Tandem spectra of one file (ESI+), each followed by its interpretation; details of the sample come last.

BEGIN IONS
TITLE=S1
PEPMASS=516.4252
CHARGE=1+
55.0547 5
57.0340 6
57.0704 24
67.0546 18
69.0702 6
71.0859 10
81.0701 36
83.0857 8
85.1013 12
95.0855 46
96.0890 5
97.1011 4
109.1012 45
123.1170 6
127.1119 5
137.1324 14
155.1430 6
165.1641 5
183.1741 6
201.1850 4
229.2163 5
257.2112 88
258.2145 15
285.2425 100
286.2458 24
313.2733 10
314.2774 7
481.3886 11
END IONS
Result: Ion C29H58NO6+, likely [M+NH4]+ of C29H54O6; structure open. Class: Glycerolipids. (p = 0.96). tR 454 s.
Fragment ions: 481.3886 = C29H53O5+; 313.2733 = C19H37O3+; 285.2425 = C17H33O3+; 257.2112 = C15H29O3+; 229.2163 = C14H29O2+; 183.1741 = C12H23O+; 165.1641 = C12H21+; 155.1430 = C10H19O+; 137.1324 = C10H17+; 127.1119 = C8H15O+; 123.1170 = C9H15+; 109.1012 = C8H13+; 97.1011 = C7H13+; 95.0855 = C7H11+; 85.1013 = C6H13+; 83.0857 = C6H11+; 81.0701 = C6H9+; 71.0859 = C5H11+; 69.0702 = C5H9+; 67.0546 = C5H7+; 57.0704 = C4H9+; 57.0340 = C3H5O+; 55.0547 = C4H7+

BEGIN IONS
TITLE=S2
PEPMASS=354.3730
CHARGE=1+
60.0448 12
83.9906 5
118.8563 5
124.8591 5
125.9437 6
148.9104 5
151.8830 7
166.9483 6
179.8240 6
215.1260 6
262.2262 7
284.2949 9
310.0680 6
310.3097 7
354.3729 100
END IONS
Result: Best ion formula, uncertain: C23H48NO+. tR 455 s.

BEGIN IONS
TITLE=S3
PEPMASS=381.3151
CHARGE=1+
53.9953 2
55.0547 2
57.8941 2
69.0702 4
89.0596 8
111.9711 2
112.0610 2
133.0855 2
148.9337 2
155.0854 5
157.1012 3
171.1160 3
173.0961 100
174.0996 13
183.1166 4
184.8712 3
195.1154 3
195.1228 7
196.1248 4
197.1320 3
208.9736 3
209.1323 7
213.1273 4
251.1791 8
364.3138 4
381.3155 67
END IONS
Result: Tentative formulas, best first: C27H41O+, score 0.70. Assuming C27H41O+: fragment formulas: 251.1791 C19H23+, 209.1323 C16H17+, 183.1166 C14H15+, 173.0961 C12H13O+, 155.0854 C12H11+. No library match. tR 469 s.

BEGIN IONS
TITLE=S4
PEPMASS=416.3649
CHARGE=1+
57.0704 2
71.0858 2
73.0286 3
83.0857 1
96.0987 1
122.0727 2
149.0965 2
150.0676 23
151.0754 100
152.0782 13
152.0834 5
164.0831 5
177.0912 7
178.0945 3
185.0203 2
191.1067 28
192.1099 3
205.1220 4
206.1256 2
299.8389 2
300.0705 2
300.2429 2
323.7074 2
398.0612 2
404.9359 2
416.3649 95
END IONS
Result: Small ions: 151.0754 C9H11O2+. Tentative formulas, best first: C24H51NO2P+, score 0.09. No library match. tR 487 s.

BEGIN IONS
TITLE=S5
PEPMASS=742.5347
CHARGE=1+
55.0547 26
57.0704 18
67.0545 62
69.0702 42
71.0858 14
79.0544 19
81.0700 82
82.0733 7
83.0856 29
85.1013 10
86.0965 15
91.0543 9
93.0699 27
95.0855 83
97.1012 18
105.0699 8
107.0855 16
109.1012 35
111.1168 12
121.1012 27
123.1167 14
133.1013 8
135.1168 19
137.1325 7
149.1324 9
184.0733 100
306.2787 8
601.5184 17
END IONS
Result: Best ion formula, uncertain: C41H77NO8P+. (p = 0.54). tR 491 s.
Fragment ions: 601.5184 = C39H69O4+; 306.2787 = C20H36NO+; 184.0733 = C5H15NO4P+; 149.1324 = C11H17+; 137.1325 = C10H17+; 135.1168 = C10H15+; 133.1013 = C10H13+; 123.1167 = C9H15+; 121.1012 = C9H13+; 111.1168 = C8H15+; 109.1012 = C8H13+; 107.0855 = C8H11+; 105.0699 = C8H9+; 97.1012 = C7H13+; 95.0855 = C7H11+; 93.0699 = C7H9+; 91.0543 = C7H7+; 86.0965 = C5H12N+; 85.1013 = C6H13+; 83.0856 = C6H11+; 81.0700 = C6H9+; 79.0544 = C6H7+; 71.0858 = C5H11+; 69.0702 = C5H9+; 67.0545 = C5H7+; 57.0704 = C4H9+; 55.0547 = C4H7+

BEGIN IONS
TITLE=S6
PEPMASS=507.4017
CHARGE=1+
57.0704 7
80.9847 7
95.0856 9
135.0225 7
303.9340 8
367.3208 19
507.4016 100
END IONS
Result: Best ion formula, uncertain: C29H56NaO5+. tR 493 s.
Fragment ions: 507.4016 = C29H56NaO5+ precursor; 367.3208 = C23H43O3+; 95.0856 = C7H11+; 57.0704 = C4H9+

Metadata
Species: Homo sapiens
MS platform: Q Exactive
This injection: material: human milk
MassIVE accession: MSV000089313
